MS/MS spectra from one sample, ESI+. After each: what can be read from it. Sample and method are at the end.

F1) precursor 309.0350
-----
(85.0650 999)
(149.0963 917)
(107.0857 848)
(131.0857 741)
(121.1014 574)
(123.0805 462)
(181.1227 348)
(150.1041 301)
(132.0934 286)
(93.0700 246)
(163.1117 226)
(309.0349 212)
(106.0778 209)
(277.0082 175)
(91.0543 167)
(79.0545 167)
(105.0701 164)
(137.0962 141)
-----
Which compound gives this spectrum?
Candidate ion formulas, none certain: C12H14BrN4O+ 0.35; C15H14ClO3S+ 0.10. Precursor loses CH4O to 277.0082. By mass alone: 107.0857 C8H11+, 105.0701 C8H9+, 93.0700 C7H9+, 91.0543 C7H7+, 85.0650 C5H9O+, 79.0545 C6H7+. Often a marker: 91.0543 (benzyl or tropylium); isomers are possible. Retention 9.1 min.

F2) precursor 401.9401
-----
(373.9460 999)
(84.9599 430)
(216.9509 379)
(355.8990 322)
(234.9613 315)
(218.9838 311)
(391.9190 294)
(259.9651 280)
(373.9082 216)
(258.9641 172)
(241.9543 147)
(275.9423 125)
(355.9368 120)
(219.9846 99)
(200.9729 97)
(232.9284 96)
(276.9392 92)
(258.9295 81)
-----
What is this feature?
Reads as inorganic or metal-containing ion. Confidence 0.65. Retention 0.6 min.

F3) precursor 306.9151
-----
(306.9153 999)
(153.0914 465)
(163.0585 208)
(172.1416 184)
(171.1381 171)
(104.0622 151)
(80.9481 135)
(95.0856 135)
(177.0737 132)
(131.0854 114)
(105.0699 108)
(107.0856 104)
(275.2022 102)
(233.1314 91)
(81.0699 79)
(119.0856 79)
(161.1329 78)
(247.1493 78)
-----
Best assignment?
By mass alone: 105.0699 C8H9+, 95.0856 C7H11+, 81.0699 C6H9+. Retention 10.9 min.

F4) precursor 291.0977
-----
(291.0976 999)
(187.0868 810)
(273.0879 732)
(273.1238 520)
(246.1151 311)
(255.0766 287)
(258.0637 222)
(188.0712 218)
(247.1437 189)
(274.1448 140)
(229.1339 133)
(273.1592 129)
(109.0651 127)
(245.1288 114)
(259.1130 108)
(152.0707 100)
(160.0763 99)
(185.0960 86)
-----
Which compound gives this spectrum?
Ion formula probably C14H15N2O5+. Confidence 0.66. Retention 2.8 min.
Fragment ions: 109.0651 C7H9O+; 152.0707 C8H10NO2+; 160.0763 C10H10NO+; 185.0960 C13H13O+; 187.0868 C11H11N2O+; 188.0712 C11H10NO2+; 255.0766 C14H11N2O3+ (loss of 2 H2O); 258.0637 C13H10N2O4+•; 273.0879 C14H13N2O4+ (loss of H2O); 291.0976 C14H15N2O5+ (precursor)

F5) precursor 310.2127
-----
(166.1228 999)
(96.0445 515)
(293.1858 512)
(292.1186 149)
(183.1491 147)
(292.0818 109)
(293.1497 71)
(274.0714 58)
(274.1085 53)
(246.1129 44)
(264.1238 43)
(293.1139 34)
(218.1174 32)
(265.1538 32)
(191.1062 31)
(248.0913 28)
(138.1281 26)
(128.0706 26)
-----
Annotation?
Candidate ion formulas, none certain: C16H28N3O3+ 0.95. The first would be C16H27N3O3 as [M+H]+. Assuming C16H28N3O3+: assigned ions: 293.1858 C16H25N2O3+, 183.1491 C10H19N2O+, 166.1228 C10H16NO+, 96.0445 C5H6NO+. Precursor loses NH3 to 293.1858. Retention 3.4 min.

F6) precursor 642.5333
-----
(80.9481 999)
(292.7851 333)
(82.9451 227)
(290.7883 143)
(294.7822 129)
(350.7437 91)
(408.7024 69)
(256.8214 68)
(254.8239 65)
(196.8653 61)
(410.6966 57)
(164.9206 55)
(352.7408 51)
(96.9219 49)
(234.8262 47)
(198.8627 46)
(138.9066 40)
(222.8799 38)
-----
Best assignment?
Reads as inorganic or metal-containing ion. Confidence 0.80. Retention 0.6 min.

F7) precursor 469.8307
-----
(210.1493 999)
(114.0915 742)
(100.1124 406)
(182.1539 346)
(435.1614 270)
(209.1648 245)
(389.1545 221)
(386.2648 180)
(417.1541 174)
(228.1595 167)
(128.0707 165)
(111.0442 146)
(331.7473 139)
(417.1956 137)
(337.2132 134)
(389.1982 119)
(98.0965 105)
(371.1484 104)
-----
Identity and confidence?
By mass alone: 128.0707 C6H10NO2+, 114.0915 C6H12NO+, 111.0442 C6H7O2+, 100.1124 C6H14N+, 98.0965 C6H12N+. Retention 5.9 min.

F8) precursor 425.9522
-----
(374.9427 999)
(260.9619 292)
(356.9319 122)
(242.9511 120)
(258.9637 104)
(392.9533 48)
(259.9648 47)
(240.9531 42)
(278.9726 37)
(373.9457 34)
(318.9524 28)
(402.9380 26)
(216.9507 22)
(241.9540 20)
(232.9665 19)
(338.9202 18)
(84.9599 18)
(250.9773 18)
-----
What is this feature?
Reads as inorganic or metal-containing ion. Confidence 0.80. Retention 0.6 min.

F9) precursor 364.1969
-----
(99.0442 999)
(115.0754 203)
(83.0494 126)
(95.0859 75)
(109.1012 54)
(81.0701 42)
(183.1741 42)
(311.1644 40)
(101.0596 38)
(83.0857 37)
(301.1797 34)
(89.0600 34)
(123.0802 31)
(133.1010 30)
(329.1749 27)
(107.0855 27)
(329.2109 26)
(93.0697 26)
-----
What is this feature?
Ion formula probably C16H30NO8+. Confidence 0.81. Retention 9.6 min.
Fragment ions: 81.0701 C6H9+; 83.0494 C5H7O+; 95.0859 C7H11+; 99.0442 C5H7O2+; 109.1012 C8H13+; 115.0754 C6H11O2+; 183.1741 C12H23O+

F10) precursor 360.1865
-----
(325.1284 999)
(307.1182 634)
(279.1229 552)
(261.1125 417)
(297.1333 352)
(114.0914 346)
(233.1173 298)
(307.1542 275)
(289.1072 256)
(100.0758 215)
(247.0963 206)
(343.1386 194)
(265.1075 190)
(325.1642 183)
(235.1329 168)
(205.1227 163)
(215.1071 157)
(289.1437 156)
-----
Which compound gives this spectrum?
By mass alone: 114.0914 C6H12NO+, 100.0758 C5H10NO+. Retention 4.5 min.

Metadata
Source given for the study: environmental samples
MS platform: Q Exactive
Setting: coral reef
Material: reef water dissolved organic matter
Study: Moorea2021 Diel PearlJam Recharge
Keywords: Coral reefs, DOM
